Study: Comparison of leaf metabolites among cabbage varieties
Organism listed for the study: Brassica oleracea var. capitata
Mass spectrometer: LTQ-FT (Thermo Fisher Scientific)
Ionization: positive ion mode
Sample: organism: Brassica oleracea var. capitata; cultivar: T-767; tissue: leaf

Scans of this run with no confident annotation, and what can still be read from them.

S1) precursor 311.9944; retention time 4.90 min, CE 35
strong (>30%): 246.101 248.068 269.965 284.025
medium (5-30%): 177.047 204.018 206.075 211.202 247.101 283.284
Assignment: Likely inorganic or metal-containing ion. This scan alone may not settle the call. Estimated probability 0.78.

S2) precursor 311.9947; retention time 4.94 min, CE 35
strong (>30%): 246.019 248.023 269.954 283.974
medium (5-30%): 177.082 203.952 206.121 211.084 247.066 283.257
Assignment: Likely inorganic or metal-containing ion. This scan alone may not settle the call. Estimated probability 0.78.

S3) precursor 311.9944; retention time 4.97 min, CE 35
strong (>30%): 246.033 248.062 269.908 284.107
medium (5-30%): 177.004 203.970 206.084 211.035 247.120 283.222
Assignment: Likely inorganic or metal-containing ion. This scan alone may not settle the call. Estimated probability 0.78.

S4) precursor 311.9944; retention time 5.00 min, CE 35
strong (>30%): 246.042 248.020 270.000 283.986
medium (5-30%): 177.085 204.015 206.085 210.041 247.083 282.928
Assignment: Likely inorganic or metal-containing ion. This scan alone may not settle the call. Estimated probability 0.78.

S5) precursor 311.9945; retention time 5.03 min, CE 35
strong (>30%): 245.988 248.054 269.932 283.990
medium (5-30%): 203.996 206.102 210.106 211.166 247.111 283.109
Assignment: Likely inorganic or metal-containing ion. This scan alone may not settle the call. Estimated probability 0.78.

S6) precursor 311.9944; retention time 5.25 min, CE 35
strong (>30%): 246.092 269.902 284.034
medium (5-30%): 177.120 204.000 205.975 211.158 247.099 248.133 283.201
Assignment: Likely inorganic or metal-containing ion. This scan alone may not settle the call. Estimated probability 0.78.

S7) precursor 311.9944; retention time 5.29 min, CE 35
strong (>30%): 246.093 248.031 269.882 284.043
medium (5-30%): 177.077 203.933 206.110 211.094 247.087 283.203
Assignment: Likely inorganic or metal-containing ion. This scan alone may not settle the call. Estimated probability 0.78.

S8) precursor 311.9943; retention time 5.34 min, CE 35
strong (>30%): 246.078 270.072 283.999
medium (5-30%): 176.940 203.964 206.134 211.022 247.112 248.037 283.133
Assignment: Likely inorganic or metal-containing ion. This scan alone may not settle the call. Estimated probability 0.78.

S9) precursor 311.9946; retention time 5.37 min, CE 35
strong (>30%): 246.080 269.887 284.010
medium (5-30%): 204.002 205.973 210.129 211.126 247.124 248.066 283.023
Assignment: Likely inorganic or metal-containing ion. This scan alone may not settle the call. Estimated probability 0.78.

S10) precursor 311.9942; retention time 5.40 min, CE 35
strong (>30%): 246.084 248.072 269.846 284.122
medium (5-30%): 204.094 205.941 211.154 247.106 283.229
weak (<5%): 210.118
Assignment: Likely inorganic or metal-containing ion. This scan alone may not settle the call. Estimated probability 0.78.

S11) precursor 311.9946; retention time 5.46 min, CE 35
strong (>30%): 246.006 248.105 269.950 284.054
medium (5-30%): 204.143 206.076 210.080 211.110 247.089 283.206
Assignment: Likely inorganic or metal-containing ion. This scan alone may not settle the call. Estimated probability 0.78.

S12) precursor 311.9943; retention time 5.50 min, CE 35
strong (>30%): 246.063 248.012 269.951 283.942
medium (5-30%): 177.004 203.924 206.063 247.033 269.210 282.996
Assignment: Likely metal adduct ion. This scan alone may not settle the call. Estimated probability 0.69.

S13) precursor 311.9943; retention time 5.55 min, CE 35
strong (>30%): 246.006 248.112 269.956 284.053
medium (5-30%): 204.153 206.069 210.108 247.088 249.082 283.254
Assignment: Likely metal adduct ion. This scan alone may not settle the call. Estimated probability 0.69.

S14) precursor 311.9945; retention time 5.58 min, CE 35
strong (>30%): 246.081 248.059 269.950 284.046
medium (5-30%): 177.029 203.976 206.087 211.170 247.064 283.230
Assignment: Likely metal adduct ion. This scan alone may not settle the call. Estimated probability 0.69.

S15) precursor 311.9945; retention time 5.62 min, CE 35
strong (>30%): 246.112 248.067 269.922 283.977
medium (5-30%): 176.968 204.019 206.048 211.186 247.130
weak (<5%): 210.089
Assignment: Likely metal adduct ion. This scan alone may not settle the call. Estimated probability 0.69.

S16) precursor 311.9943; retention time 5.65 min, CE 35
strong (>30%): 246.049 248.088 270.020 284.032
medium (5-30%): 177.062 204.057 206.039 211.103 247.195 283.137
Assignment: Likely metal adduct ion. This scan alone may not settle the call. Estimated probability 0.69.

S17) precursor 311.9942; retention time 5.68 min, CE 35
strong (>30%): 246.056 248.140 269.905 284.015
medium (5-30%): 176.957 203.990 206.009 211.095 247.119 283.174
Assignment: Likely metal adduct ion. This scan alone may not settle the call. Estimated probability 0.68.

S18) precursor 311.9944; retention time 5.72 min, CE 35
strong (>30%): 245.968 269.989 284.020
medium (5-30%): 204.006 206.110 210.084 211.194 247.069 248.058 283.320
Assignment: Likely metal adduct ion. This scan alone may not settle the call. Estimated probability 0.68.

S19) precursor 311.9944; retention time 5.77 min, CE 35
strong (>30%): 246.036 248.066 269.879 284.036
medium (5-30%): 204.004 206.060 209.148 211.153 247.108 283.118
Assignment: Likely metal adduct ion. This scan alone may not settle the call. Estimated probability 0.69.

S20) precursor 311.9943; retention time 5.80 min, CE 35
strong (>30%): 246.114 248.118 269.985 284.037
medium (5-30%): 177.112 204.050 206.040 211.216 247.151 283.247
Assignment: Likely metal adduct ion. This scan alone may not settle the call. Estimated probability 0.69.

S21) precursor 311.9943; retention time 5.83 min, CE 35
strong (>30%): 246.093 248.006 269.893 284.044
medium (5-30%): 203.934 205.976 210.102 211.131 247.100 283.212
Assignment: Likely inorganic or metal-containing ion. This scan alone may not settle the call. Estimated probability 0.78.

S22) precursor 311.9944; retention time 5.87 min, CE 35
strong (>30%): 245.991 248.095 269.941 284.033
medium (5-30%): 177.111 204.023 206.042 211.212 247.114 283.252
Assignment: Likely inorganic or metal-containing ion. This scan alone may not settle the call. Estimated probability 0.78.

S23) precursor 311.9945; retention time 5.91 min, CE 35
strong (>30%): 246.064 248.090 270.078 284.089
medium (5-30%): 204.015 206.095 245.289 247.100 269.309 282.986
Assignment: Likely inorganic or metal-containing ion. This scan alone may not settle the call. Estimated probability 0.78.

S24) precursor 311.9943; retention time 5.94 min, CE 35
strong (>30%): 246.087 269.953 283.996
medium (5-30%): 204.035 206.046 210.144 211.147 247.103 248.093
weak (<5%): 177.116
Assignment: Likely inorganic or metal-containing ion. This scan alone may not settle the call. Estimated probability 0.78.

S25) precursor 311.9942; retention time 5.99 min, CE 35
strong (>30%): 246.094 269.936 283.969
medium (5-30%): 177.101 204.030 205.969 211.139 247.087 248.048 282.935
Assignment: Likely inorganic or metal-containing ion. This scan alone may not settle the call. Estimated probability 0.78.

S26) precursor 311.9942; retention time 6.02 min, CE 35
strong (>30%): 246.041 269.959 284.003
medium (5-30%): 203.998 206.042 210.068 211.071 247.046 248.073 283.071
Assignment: Likely inorganic or metal-containing ion. This scan alone may not settle the call. Estimated probability 0.78.

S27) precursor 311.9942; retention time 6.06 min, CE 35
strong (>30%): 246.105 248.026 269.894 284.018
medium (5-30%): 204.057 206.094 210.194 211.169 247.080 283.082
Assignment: Likely inorganic or metal-containing ion. This scan alone may not settle the call. Estimated probability 0.78.

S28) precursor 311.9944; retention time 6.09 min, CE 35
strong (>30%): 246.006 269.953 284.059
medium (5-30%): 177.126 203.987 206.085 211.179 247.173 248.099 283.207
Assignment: Likely inorganic or metal-containing ion. This scan alone may not settle the call. Estimated probability 0.78.

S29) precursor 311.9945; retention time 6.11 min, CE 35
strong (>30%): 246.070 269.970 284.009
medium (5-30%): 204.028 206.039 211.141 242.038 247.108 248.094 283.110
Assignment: Likely inorganic or metal-containing ion. This scan alone may not settle the call. Estimated probability 0.78.

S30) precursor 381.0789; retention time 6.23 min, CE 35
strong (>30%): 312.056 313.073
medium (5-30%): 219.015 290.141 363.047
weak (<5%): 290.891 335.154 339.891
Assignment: Likely inorganic or metal-containing ion. This scan alone may not settle the call. Estimated probability 0.78.

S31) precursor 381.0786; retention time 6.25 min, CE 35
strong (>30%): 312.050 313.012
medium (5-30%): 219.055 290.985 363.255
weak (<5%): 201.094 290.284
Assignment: Likely inorganic or metal-containing ion. This scan alone may not settle the call. Estimated probability 0.78.

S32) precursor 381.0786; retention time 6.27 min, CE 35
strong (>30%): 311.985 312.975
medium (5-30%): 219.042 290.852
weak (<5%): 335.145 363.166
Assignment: Likely inorganic or metal-containing ion. Estimated probability 0.80.

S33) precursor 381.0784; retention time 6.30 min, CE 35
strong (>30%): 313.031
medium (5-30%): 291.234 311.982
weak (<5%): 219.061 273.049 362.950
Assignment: Likely inorganic or metal-containing ion. This scan alone may not settle the call. Estimated probability 0.78.

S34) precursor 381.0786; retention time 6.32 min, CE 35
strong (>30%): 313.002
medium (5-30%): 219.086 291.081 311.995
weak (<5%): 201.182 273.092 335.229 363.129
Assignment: Likely inorganic or metal-containing ion. This scan alone may not settle the call. Estimated probability 0.78.
